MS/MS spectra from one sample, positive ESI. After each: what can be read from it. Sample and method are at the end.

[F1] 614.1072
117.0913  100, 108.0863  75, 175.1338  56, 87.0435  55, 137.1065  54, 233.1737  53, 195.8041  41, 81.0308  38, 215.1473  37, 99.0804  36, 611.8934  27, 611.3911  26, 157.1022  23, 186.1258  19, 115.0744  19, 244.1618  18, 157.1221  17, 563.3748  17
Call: By mass alone: 157.1221 C9H17O2+, 117.0913 C6H13O2+, 99.0804 C6H11O+, 87.0435 C4H7O2+. It comes off at 9.6 min.

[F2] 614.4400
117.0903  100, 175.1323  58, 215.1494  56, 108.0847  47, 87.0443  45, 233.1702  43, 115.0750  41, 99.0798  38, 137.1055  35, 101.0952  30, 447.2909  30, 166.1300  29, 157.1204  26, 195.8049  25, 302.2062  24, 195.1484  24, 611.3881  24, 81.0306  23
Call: By mass alone: 115.0750 C6H11O2+, 87.0443 C4H7O2+. It comes off at 9.6 min.

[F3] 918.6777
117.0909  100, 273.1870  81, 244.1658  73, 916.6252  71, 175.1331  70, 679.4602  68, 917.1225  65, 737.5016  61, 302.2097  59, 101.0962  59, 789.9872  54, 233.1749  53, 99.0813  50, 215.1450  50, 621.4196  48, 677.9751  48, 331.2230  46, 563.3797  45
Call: By mass alone: 117.0909 C6H13O2+, 101.0962 C6H13O+. It comes off at 9.6 min.

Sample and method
Sample origin: Homo sapiens
Acquired on: maXis
Study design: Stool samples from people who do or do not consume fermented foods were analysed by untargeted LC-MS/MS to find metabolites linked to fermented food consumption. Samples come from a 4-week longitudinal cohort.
Material: feces
Title: Danone fermentation study
MassIVE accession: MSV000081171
